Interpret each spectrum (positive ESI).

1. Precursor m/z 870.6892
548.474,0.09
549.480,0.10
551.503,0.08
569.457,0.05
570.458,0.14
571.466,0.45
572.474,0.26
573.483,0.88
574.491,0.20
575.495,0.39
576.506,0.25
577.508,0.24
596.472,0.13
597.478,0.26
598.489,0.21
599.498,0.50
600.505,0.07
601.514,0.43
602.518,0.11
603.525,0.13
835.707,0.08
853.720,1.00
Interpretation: Best ion formula, uncertain: C52H97KNO6+. This ion alone may not settle the call. Eluted at 9.9 min.

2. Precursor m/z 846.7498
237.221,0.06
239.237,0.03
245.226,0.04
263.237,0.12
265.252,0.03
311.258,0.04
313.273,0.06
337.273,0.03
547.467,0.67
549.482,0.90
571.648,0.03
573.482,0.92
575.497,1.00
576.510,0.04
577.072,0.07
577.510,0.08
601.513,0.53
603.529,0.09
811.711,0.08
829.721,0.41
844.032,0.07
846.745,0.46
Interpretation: The ion is C53H100NO6+. This scan alone may not settle the call. Some main peaks are unassigned, so the spectrum may be mixed. Eluted at 10.2 min.

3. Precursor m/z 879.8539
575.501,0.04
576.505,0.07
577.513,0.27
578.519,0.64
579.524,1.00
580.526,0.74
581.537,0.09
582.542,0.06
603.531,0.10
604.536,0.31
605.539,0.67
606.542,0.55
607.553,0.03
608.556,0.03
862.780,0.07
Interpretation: Best ion formula, uncertain: C56H112NO5+. The selected precursor is its M+1 isotope peak. Eluted at 10.7 min.

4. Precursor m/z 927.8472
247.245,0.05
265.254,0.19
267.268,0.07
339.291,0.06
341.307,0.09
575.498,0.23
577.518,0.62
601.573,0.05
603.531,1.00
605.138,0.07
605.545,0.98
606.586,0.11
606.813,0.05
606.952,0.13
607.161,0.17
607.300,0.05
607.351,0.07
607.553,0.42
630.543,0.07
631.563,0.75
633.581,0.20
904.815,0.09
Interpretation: Best ion formula, uncertain: C59H111N2O5+. This ion alone may not settle the call. Eluted at 10.9 min.

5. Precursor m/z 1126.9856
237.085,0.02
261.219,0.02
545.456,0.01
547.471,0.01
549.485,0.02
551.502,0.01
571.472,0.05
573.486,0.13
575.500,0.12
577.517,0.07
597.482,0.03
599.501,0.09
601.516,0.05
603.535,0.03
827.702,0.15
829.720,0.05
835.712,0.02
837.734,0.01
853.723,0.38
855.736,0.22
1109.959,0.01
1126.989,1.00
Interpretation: Best ion formula, uncertain: C71H132NO8+. Class: Glycerolipids. (p = 0.67). Eluted at 11.1 min.
Peaks:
- 827.702 C52H93NO6+•
- 829.720 C52H95NO6+•
- 853.723 C55H97O6+
- 855.736 C54H97NO6+•
- 1126.989 C71H132NO8+ precursor

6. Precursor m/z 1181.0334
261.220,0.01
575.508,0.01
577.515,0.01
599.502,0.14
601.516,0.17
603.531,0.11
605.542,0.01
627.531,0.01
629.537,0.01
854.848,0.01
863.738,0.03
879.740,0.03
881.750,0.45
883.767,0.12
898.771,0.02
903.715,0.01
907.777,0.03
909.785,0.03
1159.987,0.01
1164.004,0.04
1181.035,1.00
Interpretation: Best ion formula, uncertain: C75H138NO8+. Class: Glycerolipids. (p = 0.65). Eluted at 11.3 min.
Peaks:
- 863.738 C53H99O8+
- 879.740 C57H99O6+
- 881.750 C56H99NO6+•
- 883.767 C56H101NO6+•
- 907.777 C59H103O6+
- 1181.035 C75H138NO8+ precursor

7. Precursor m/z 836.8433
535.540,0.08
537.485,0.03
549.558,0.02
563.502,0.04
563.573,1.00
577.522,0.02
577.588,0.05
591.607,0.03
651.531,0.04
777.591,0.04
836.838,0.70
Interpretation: Best ion formula, uncertain: C54H110NO4+. (p = 0.60). Eluted at 11.8 min.
Peaks:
- 563.573 C38H75O2+
- 836.838 C54H110NO4+ precursor

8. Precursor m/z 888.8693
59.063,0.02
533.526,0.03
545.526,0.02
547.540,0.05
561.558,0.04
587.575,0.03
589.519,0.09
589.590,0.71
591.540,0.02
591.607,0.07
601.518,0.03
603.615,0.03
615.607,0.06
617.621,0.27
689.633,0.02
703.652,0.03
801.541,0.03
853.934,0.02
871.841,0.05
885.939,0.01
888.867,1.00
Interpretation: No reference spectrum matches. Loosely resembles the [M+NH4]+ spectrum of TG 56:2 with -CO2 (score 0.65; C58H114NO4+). Formula: undetermined. Eluted at 11.8 min.

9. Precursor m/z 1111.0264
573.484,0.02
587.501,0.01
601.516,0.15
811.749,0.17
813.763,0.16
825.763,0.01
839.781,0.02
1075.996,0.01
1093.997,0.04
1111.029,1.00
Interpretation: Best ion formula, uncertain: C72H136NO6+. Eluted at 12.7 min.

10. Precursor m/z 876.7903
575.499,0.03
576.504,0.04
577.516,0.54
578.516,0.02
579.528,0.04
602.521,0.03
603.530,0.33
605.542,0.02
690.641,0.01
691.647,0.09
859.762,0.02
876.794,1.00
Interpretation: Best ion formula, uncertain: C55H104NO6+. Eluted at 13.6 min.

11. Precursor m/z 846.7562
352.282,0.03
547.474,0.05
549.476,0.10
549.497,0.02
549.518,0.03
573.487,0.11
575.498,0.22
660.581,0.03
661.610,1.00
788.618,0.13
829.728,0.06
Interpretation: Best ion formula, uncertain: C53H100NO6+. This scan alone may not settle the call. (p = 0.65). Eluted at 15.0 min.
Peaks:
- 547.474 C35H63O4+
- 549.476 C34H63NO4+•
- 573.487 C37H65O4+
- 661.610 C43H81O4+
- 829.728 C53H97O6+ (loss of NH3)

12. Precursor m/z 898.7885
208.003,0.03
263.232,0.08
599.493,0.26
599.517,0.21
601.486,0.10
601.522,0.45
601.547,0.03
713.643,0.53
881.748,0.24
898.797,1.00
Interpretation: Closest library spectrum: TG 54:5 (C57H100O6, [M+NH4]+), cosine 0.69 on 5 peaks; too weak to name it. Formula: undetermined. Eluted at 16.5 min.

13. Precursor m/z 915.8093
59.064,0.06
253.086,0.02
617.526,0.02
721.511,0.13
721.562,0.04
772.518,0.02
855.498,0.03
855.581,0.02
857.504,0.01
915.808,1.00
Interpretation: The ion is C57H107N2O6+. This ion alone may not settle the call. Eluted at 16.5 min.

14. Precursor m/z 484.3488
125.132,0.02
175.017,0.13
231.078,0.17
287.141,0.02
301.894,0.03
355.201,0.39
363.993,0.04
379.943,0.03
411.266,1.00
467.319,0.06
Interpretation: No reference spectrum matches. Candidate ion formulas, none certain: C29H46N3O3+, score 0.38. Eluted at 18.0 min.

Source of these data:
Sample origin: Mus musculus
Genotype: db/m control
Health: control
Method: positive ion mode
Material: Sciatic Nerve
Title: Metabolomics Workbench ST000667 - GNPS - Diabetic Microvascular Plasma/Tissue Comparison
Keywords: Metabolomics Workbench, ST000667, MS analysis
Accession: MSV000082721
